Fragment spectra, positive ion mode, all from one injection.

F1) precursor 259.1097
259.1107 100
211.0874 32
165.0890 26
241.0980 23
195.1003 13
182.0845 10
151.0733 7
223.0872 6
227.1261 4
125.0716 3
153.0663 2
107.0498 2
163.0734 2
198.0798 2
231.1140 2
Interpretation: By mass alone: 125.0716 C6H9N2O+, 107.0498 C7H7O+. Observed at 2.4 min.

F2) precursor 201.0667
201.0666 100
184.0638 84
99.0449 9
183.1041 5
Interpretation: C11H9N2O2+; most likely C11H8N2O2 as [M+H]+. No structure assigned. Observed at 2.3 min.
Assigned peaks: 184.0638 = C11H8N2O+• | 201.0666 = C11H9N2O2+ precursor

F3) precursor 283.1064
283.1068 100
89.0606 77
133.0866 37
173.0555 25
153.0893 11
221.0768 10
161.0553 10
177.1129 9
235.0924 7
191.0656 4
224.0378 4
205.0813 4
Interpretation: Likely cyclo(tyrosyl-prolyl), O=C1NC(Cc2ccc(O)cc2)C(=O)N2CCCC12 or a close isomer (C14H16N2O3, [M+Na]+). Another ion of the same compound would help confirm this. Observed at 2.3 min.

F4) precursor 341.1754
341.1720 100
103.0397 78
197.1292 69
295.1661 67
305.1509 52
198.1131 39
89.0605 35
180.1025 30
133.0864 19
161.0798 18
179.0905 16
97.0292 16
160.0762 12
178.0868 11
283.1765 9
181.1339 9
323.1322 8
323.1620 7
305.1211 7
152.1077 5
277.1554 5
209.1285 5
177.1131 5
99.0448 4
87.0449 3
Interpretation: By mass alone: 152.1077 C9H14NO+, 133.0864 C6H13O3+, 103.0397 C4H7O3+, 99.0448 C5H7O2+, 97.0292 C5H5O2+, 89.0605 C4H9O2+. Observed at 2.4 min.

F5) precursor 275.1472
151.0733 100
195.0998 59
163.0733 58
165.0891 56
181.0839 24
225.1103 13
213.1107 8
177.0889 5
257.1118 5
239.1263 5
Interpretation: Best ion formula, uncertain: C9H19N6O4+. Observed at 2.3 min.
Assigned peaks: 163.0733 = C6H7N6+ | 165.0891 = C6H9N6+ | 181.0839 = C6H9N6O+ (loss of C3H10O3) | 195.0998 = C7H11N6O+ (loss of C2H8O3) | 213.1107 = C7H13N6O2+ (loss of C2H6O2) | 225.1103 = C8H13N6O2+ (loss of CH6O2) | 239.1263 = C9H15N6O2+ (loss of 2 H2O)
Chance of each structure for C9H18N6O4 [M+H]+: COCN(CO)c1nc(N)nc(N(CO)COC)n1 (in silico) 0.09 | COCN(COC)c1nc(N)nc(N(CO)CO)n1 0.07 | COCNc1nc(NCOC)nc(N(CO)CO)n1 0.04 | something else 0.80

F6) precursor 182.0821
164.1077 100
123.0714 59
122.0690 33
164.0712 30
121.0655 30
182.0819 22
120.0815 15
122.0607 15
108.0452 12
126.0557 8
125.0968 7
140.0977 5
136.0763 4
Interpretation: C9H12NO3+; most likely C9H11NO3 as [M+H]+. No structure assigned. Much of the strong signal is not assigned to this ion. Observed at 2.4 min.

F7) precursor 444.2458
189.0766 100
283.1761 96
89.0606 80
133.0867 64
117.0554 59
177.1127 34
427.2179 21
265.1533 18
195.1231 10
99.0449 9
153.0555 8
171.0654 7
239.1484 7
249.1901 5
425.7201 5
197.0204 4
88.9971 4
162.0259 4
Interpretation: [M+NH4]+ of C18H34O11; a weak lead is O=C(O)CCOCCOCCOCCOCCOCCOCCOCCC(=O)O or something close to it. Observed at 2.4 min.
Assigned peaks: 89.0606 = C4H9O2+ | 99.0449 = C5H7O2+ | 117.0554 = C5H9O3+ | 133.0867 = C6H13O3+ | 153.0555 = C8H9O3+ | 171.0654 = C8H11O4+ | 177.1127 = C8H17O4+ | 189.0766 = C8H13O5+ | 195.1231 = C8H19O5+ | 283.1761 = C12H27O7+
Chance of each structure for C18H34O11 [M+NH4]+: O=C(O)CCOCCOCCOCCOCCOCCOCCOCCC(=O)O 0.36 | something else 0.64

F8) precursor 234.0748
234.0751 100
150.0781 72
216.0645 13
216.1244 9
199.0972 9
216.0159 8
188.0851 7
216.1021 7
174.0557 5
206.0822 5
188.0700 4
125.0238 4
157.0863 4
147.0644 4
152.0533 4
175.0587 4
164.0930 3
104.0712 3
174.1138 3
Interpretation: The ion is C10H13NNaO4+. Another ion of the same compound would help confirm this. Observed at 2.4 min.

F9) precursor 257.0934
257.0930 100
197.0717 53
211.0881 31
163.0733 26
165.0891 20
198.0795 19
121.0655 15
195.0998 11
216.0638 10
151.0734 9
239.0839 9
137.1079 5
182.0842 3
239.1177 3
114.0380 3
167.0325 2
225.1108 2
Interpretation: C14H13N2O3+; most likely C14H12N2O3 as [M+H]+. No structure assigned. Observed at 2.5 min.
Assigned peaks: 121.0655 = C8H9O+ | 197.0717 = C12H9N2O+ (loss of C2H4O2) | 198.0795 = C12H10N2O+• | 211.0881 = C13H11N2O+ (loss of CH2O2) | 257.0930 = C14H13N2O3+ precursor
Chance of each structure for C14H12N2O3 [M+H]+: 7-Hydroxy-beta-carboline-1-propionic acid, O=C(O)CCc1[nH]ccc2c1[nH]c1cc(=O)ccc12 0.10 | Cc1nc2ccccc2n2c(O)c(CC(=O)O)cc12 0.04 | Cc1nccc2c3ccc(O)cc3n(CC(=O)O)c12 (in silico) 0.03 | something else 0.83

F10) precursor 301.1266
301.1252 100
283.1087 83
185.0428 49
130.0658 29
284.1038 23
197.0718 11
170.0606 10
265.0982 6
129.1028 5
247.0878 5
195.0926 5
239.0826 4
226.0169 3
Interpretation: By mass alone: 130.0658 C9H8N+, 129.1028 C6H13N2O+. Observed at 2.4 min.

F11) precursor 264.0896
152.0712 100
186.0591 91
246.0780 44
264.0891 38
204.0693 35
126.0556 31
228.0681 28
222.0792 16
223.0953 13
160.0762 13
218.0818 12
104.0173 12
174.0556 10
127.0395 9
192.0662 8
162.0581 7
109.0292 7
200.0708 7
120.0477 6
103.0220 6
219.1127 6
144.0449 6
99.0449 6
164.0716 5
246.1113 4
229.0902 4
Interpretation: Losses from the precursor: 2 H2O to 228.0681, C2H2O to 222.0792, C2H4O2 to 204.0693. By mass alone: 127.0395 C6H7O3+, 126.0556 C6H8NO2+, 99.0449 C5H7O2+. Observed at 2.5 min.

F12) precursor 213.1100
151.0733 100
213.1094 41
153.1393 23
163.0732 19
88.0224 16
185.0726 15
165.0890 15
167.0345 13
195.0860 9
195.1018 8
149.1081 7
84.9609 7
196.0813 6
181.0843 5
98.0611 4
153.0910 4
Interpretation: By mass alone: 149.1081 C9H13N2+. Formula candidates: C7H13N6O2+ (score 0.46, explains 44%). Observed at 2.4 min.

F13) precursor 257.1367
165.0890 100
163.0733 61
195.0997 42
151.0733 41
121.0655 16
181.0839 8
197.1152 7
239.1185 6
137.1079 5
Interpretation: Best ion formula, uncertain: C9H17N6O3+. Observed at 2.5 min.
Assigned peaks: 163.0733 = C6H7N6+ (loss of C3H10O3) | 165.0890 = C6H9N6+ (loss of C3H8O3) | 181.0839 = C6H9N6O+ (loss of C3H8O2) | 195.0997 = C7H11N6O+ (loss of C2H6O2) | 197.1152 = C7H13N6O+ (loss of C2H4O2)
Chance of each structure for C9H16N6O3 [M+H]+: COCNc1nc(NCC=O)nc(NCOC)n1 0.11 | N-[4,6-bis(methoxymethylamino)-1,3,5-triazin-2-yl]acetamide, COCNc1nc(NCOC)nc(NC(C)=O)n1 0.05 | something else 0.84

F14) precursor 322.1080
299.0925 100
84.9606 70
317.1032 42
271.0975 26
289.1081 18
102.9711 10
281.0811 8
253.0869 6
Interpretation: Likely calcium adduct ion: CaC13H20N3O4+. Observed at 2.2 min.

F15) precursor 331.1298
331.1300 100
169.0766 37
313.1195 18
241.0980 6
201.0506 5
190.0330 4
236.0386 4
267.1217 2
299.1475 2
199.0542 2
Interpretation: Losses from the precursor: H2O to 313.1195, C6H10O5 to 169.0766. Formula candidates: C13H25NaO6P+ (score 0.18, explains 68%). Observed at 2.4 min.

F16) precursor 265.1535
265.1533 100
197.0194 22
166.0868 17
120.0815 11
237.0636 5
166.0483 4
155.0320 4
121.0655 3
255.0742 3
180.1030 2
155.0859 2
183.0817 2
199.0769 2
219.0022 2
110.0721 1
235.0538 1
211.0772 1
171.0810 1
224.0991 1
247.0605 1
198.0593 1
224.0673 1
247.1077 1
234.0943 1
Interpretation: By mass alone: 121.0655 C8H9O+, 120.0815 C8H10N+. Observed at 2.4 min.

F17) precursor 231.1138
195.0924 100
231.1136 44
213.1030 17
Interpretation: C13H15N2O2+; most likely C13H14N2O2 as [M+H]+. No structure assigned. Observed at 2.3 min.
Assigned peaks: 195.0924 = C13H11N2+ (loss of 2 H2O) | 213.1030 = C13H13N2O+ (loss of H2O) | 231.1136 = C13H15N2O2+ precursor
Chance of each structure for C13H14N2O2 [M+H]+: 9-amino-1,2,3,4-tetrahydroacridine-1,3-diol, Nc1c2c(nc3ccccc13)CC(O)CC2O 0.15 | something else 0.85

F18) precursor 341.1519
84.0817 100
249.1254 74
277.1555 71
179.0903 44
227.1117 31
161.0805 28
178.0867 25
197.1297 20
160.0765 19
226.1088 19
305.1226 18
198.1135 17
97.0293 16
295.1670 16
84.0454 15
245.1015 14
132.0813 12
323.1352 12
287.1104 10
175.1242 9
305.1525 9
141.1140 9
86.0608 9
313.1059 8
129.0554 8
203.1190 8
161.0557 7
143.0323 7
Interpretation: By mass alone: 141.1140 C6H13N4+, 132.0813 C9H10N+, 129.0554 C6H9O3+, 97.0293 C5H5O2+, 86.0608 C4H8NO+, 84.0817 C5H10N+, 84.0454 C4H6NO+. Observed at 2.3 min.

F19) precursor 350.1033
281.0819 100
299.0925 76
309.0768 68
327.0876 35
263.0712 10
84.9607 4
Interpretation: Formula candidates: C12H20N3O7S+ (score 0.80, explains 68%). If right, neutral C12H19N3O7S, [M+H]+. If C12H20N3O7S+: assigned ions: 309.0768 C10H17N2O7S+, 281.0819 C9H17N2O6S+, 263.0712 C9H15N2O5S+. Observed at 2.3 min.

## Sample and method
Organism or sample type: Epicoccum nigrum
MS platform: Q Exactive
Preparation in this study: Crude extracts of 1 L cultures grown for 1 week; analysed on a Q Exactive mass spectrometer.
Sample metadata: strain: cf0051; time: 1 week; setting: dark; material: crude extract of culture
Project: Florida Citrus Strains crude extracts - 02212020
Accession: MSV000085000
